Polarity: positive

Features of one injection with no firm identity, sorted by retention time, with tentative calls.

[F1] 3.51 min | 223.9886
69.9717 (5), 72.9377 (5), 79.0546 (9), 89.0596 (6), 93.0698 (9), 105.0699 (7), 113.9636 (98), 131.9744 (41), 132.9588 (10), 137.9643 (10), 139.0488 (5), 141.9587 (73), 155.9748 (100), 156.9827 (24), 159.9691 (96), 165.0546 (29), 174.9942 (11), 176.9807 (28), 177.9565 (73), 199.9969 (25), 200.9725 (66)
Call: Reads as inorganic or metal-containing ion.

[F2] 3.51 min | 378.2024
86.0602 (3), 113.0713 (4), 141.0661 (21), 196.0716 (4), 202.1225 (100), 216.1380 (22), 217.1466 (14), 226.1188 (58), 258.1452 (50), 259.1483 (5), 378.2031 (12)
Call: Candidate ion formulas, none certain: C19H28N3O5+ 0.80. The first would be C19H27N3O5 as [M+H]+. If C19H28N3O5+: fragment formulas: 258.1452 C11H20N3O4+, 226.1188 C10H16N3O3+, 216.1380 C14H18NO+, 202.1225 C13H16NO+, 196.0716 C8H10N3O3+, 141.0661 C6H9N2O2+. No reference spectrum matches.

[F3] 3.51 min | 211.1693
56.9654 (4), 67.0544 (5, C5H7+), 71.0496 (37, C4H7O+), 80.9480 (35), 81.0699 (6, C6H9+), 84.9598 (7), 87.0438 (5, C4H7O2+), 88.9526 (43), 95.0491 (11, C6H7O+), 95.0855 (8, C7H11+), 101.0594 (5, C5H9O2+), 102.8679 (4), 105.0334 (22), 105.0701 (38, C8H9+), 106.9632 (5), 107.0855 (100, C8H11+), 109.1013 (10, C8H13+), 133.1011 (9, C10H13+), 135.1165 (12, C10H15+), 137.0963 (11, C9H13O+), 147.1164 (5, C11H15+), 147.9897 (21), 149.0600 (43), 151.1117 (6, C10H15O+), 165.0067 (5), 175.1486 (38, C13H19+), 193.1591 (22, C13H21O+)
Call: C13H23O2+; most likely C13H22O2 as [M+H]+. No structure assigned.
Chance of each structure for C13H22O2 [M+H]+: C=C1CCC(O)C(C)(C)C1CCC(C)=O: 0.07; CC(=O)CCC=C(C)CCC(=O)C(C)C (in silico): 0.06; 4-(4-hydroxy-2,6,6-trimethylcyclohexen-1-yl)butan-2-one, CC(=O)CCC1=C(C)CC(O)CC1(C)C: 0.04; something else: 0.83

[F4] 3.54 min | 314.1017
84.9596 (2), 105.0334 (4, C7H5O+ benzoyl), 120.0807 (100, C8H10N+ phenylalanine immonium), 121.0841 (2), 143.0937 (2), 149.0234 (42, C8H5O3+), 149.0597 (34, C9H9O2+), 166.0863 (32, C9H12NO2+), 193.8652 (2), 232.0753 (4, C16H10NO+), 232.9272 (4), 233.0797 (3), 250.0858 (22, C16H12NO2+), 289.8153 (2)
Call: Likely 2-[(1-carboxy-2-phenylethyl)carbamoyl]benzoic acid, O=C(O)c1ccccc1C(=O)NC(Cc1ccccc1)C(=O)O (C17H15NO5, [M+H]+).
Chance of each structure for C17H15NO5 [M+H]+: 2-[(1-carboxy-2-phenylethyl)carbamoyl]benzoic acid, O=C(O)c1ccccc1C(=O)NC(Cc1ccccc1)C(=O)O: 0.76; something else: 0.24

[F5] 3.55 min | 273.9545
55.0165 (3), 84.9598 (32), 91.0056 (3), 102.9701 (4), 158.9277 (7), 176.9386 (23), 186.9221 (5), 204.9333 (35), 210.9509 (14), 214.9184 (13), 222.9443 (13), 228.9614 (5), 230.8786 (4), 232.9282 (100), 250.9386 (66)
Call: Reads as inorganic or metal-containing ion.

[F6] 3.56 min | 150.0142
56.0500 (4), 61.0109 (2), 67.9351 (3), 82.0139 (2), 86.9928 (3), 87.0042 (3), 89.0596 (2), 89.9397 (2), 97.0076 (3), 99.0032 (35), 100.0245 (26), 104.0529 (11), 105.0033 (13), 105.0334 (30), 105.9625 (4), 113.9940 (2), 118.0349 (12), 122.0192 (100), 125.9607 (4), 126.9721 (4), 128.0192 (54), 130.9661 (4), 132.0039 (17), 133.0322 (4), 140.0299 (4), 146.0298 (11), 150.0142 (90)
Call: Precursor loses H2O to 132.0039, CO to 122.0192. No formula scored well. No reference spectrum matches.

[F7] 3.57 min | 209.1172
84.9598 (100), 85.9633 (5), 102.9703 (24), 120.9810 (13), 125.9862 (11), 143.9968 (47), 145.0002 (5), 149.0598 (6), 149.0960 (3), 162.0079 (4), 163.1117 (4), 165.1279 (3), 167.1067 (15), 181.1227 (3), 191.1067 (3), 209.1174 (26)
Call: Composition C12H17O3+; not identified further. This scan alone may not settle the call. Much of the strong signal is not assigned to this ion.

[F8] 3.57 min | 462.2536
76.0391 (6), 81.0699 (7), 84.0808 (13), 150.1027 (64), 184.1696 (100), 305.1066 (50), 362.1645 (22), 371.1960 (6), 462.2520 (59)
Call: Candidate ion formulas, none certain: C31H32N3O+ 0.69; C23H36N5O3S+ 0.11. The first would be C31H31N3O as [M+H]+. If C31H32N3O+: fragments: 362.1645 C25H20N3+, 305.1066 C22H13N2+, 184.1696 C11H22NO+, 150.1027 C8H12N3+, 84.0808 C5H10N+, 81.0699 C6H9+. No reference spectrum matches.

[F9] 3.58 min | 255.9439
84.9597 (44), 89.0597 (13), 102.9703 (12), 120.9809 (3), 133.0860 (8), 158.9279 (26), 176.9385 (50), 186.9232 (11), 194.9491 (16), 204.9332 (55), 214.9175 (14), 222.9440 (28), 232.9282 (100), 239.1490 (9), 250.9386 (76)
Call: Reads as inorganic or metal-containing ion.

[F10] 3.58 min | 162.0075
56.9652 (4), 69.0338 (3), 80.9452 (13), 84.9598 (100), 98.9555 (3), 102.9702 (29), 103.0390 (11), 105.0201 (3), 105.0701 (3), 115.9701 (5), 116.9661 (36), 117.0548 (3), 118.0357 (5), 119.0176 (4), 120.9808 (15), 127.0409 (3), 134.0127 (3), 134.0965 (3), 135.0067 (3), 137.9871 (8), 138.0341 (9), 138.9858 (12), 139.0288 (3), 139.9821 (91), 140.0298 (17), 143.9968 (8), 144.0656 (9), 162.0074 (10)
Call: Reads as inorganic or metal-containing ion.

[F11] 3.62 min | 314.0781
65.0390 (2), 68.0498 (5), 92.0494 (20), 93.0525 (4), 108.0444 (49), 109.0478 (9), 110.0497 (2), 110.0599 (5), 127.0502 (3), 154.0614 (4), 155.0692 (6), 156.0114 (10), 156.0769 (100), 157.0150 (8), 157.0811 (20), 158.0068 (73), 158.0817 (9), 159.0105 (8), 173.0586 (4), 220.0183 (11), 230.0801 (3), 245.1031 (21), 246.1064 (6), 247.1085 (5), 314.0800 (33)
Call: Small ions: 156.0769 C6H10N3O2+, 110.0599 C6H8NO+, 108.0444 C6H6NO+, 92.0494 C6H6N+. No formula scored well. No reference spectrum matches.

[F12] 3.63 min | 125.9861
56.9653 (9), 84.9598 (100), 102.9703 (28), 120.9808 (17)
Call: Reads as calcium adduct ion (CaC3H4NO2+).

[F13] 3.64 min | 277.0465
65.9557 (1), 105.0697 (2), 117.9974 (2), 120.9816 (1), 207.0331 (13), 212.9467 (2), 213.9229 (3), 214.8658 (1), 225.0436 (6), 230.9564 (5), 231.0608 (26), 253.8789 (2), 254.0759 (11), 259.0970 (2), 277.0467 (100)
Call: Reads as inorganic or metal-containing ion. This scan alone may not settle the call.

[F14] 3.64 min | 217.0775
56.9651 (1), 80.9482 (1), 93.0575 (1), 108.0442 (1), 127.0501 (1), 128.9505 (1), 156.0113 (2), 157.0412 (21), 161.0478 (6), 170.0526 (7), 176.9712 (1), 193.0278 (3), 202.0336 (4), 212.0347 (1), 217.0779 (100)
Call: Best ion formula, uncertain: C13H14OP+.

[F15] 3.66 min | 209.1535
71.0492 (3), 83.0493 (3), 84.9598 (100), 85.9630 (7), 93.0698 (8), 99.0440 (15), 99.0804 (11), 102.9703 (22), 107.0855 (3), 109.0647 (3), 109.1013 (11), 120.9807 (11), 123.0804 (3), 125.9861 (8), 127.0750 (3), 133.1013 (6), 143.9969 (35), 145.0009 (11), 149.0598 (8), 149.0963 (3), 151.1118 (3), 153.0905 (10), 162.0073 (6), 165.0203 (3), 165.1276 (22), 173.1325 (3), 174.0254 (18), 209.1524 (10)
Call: Composition C13H21O2+; not identified further. This scan alone may not settle the call. Much of the strong signal is not assigned to this ion.

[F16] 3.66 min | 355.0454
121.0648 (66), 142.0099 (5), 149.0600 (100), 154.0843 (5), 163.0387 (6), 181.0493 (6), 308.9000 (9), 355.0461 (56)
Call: Small ions: 121.0648 C8H9O+. Candidate ion formulas, none certain: C18H11O8+ 0.69; C10H17N2O8P2+ 0.14. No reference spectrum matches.

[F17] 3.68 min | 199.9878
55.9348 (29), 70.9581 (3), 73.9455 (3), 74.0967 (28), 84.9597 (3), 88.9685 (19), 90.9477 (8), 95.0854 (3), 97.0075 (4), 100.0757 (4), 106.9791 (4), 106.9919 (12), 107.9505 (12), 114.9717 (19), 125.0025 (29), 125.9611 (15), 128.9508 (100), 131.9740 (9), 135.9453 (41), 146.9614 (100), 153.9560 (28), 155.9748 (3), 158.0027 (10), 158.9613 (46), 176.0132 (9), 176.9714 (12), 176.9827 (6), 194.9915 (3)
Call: Reads as inorganic or metal-containing ion.

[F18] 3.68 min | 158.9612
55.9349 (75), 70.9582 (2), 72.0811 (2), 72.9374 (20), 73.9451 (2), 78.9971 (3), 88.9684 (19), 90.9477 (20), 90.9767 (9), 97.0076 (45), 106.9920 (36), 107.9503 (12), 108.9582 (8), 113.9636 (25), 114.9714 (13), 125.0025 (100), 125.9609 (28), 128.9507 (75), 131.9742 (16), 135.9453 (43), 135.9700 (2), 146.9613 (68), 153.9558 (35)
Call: Reads as inorganic or metal-containing ion.

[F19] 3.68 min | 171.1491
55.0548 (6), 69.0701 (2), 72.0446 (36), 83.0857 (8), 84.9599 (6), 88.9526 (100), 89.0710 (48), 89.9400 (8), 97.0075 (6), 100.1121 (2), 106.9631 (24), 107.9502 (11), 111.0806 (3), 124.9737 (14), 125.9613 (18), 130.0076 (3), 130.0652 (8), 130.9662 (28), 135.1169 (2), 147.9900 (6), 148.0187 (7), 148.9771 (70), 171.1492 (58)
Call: Composition C9H19N2O+; not identified further. This scan alone may not settle the call. Much of the strong signal is not assigned to this ion.
